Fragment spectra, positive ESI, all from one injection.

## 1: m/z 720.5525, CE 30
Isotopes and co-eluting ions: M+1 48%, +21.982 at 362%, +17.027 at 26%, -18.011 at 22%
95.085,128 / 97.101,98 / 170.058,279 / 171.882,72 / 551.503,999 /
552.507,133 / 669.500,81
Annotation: Likely formula C39H78NO8P ([M+H]+, ion C39H79NO8P+). tR 757 s.
Peak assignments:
- 551.503: C35H67O4+ (loss of C4H12NO4P)
- 170.058: C4H13NO4P+
- 97.101: C7H13+
- 95.085: C7H11+
Chance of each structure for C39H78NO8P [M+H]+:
- 0.11 CCCCCCCCCCCCCCCCCC(=O)OC(COC(=O)CCCCCCCCCCCCC)COP(=O)(O)OCCN(C)C
- 0.10 Pe-nme2(18:0/14:0), CCCCCCCCCCCCCCCCCC(=O)OCC(COP(=O)(O)OCCN(C)C)OC(=O)CCCCCCCCCCCCC
- 0.10 PE-NMe2(16:0/16:0), CCCCCCCCCCCCCCCC(=O)OCC(COP(=O)(O)OCCN(C)C)OC(=O)CCCCCCCCCCCCCCC
- 0.69 not listed

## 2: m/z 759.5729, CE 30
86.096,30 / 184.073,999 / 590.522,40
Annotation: Tentatively the lipid PC 34:2 (C42H80NO8P, [M+H]+). The selected precursor is its M+1 isotope peak. The spectrum may be mixed. tR 759 s.

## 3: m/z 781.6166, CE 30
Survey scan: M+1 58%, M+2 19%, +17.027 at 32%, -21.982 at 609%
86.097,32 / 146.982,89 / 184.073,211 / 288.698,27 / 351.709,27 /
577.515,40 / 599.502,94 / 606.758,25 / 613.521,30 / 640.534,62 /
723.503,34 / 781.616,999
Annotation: Ion formula probably C43H87N2NaO6P+. tR 758 s.
Peak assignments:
- 781.616: C43H87N2NaO6P+ precursor
- 146.982: C2H5NaO4P+
- 86.097: C5H12N+

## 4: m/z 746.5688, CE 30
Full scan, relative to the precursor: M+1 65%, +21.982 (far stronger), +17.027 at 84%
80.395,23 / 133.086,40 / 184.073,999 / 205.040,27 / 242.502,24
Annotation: Likely formula C41H80NO8P ([M+H]+, ion C41H81NO8P+). Class: Glycerophospholipids. tR 756 s.
Peak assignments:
- 184.073: C5H15NO4P+

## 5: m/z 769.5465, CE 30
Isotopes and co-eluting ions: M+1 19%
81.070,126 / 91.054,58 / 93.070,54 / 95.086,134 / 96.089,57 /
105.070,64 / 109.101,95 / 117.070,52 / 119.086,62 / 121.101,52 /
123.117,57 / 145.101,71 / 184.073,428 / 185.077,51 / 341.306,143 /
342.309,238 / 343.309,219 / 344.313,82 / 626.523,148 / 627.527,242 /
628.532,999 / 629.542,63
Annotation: Small ions: 145.101 C11H13+, 123.117 C9H15+, 121.101 C9H13+, 117.070 C9H9+, 109.101 C8H13+, 95.086 C7H11+, 93.070 C7H9+, 91.054 C7H7+, 81.070 C6H9+. tR 754 s.

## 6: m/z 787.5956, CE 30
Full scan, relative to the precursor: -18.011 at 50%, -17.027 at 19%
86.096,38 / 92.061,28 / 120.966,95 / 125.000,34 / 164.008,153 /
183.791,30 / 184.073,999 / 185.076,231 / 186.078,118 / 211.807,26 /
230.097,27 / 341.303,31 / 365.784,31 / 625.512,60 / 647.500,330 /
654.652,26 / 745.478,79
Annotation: Tentatively the lipid PC 33:1 (C41H80NO8P, [M+CH3CN+H]+). Another ion of the same compound would help confirm this. tR 755 s.
Peak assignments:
- 647.500: C36H72O7P+ (loss of C7H12N2O)
- 184.073: C5H15NO4P+

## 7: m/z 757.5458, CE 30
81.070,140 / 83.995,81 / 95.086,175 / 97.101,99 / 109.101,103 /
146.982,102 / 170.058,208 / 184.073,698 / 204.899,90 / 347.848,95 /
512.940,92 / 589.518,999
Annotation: Small ions: 109.101 C8H13+, 97.101 C7H13+, 95.086 C7H11+, 81.070 C6H9+. tR 753 s.

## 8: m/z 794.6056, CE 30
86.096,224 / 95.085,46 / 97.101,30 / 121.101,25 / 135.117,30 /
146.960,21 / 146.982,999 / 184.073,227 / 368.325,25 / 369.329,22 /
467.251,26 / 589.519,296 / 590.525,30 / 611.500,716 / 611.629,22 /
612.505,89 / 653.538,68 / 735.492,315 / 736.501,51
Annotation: Ion formula probably C46H85NO7P+. The spectrum may be mixed. tR 754 s.
Peak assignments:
- 589.519: C38H69O4+
- 184.073: C5H15NO4P+
- 95.085: C7H11+
- 86.096: C5H12N+

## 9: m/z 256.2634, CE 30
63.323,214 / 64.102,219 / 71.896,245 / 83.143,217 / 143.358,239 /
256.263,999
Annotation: Composition C16H34NO+; not identified further. Possibly formed in the source. Much of the strong signal is not assigned to this ion. tR 759 s.

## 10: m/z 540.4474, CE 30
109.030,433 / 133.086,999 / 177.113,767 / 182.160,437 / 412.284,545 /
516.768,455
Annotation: Composition C28H62NO8+; not identified further. A better scan would help confirm this. Much of the strong signal is not assigned to this ion. tR 755 s.

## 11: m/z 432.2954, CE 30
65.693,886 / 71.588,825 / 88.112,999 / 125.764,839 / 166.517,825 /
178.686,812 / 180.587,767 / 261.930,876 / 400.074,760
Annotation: Ion formula probably C22H42NO7+. A better scan would help confirm this. Much of the strong signal is not assigned to this ion. The spectrum may be mixed. tR 753 s.

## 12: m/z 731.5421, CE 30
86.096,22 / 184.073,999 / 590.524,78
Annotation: Composition C40H77NO8P+; not identified further. Class: Glycerophospholipids. The selected precursor is its M+1 isotope peak. The spectrum may be mixed. tR 757 s.

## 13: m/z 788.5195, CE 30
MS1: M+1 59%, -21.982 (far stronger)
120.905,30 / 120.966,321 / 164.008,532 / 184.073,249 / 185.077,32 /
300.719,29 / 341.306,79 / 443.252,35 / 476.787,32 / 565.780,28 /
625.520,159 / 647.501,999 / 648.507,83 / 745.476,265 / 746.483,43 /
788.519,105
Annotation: Ion formula probably C43H76NNaO8P+. tR 759 s.
Peak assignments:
- 788.519: C43H76NNaO8P+ precursor
- 745.476: C41H71NaO8P+ (loss of C2H5N)
- 648.507: C37H72NNaO4P+ (loss of C6H4O4)
- 164.008: C2H8NNaO4P+

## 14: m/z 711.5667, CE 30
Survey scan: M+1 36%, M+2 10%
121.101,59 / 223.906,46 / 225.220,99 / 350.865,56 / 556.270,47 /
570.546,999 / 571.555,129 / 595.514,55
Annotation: Ranked ion formulas (unconfirmed): C44H75N2O5+, score 0.31. Neutral losses: C2H8NO4P to 570.546. Small ions: 121.101 C9H13+. tR 756 s.

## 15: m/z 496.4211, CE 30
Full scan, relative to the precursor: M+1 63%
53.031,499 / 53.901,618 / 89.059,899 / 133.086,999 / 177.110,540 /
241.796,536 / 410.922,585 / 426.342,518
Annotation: Ion formula probably C26H58NO7+. A better scan would help confirm this. Much of the strong signal is not assigned to this ion. tR 753 s.

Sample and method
Sample origin: Caenorhabditis elegans
Acquired on: Thermo Orbitrap ID-X Tribrid
Sample: genotype: wild type; time: day 1 adult; medium: NGM plates with OP50, 51 mM NaCl; material: whole worms (day 1 adults); method: positive mode lipidomics, C18; chromatography: Reversed phase; Thermo Accucore Vanquish C18+ UHPLC (100 x 2.1mm, 1.5um)
Title: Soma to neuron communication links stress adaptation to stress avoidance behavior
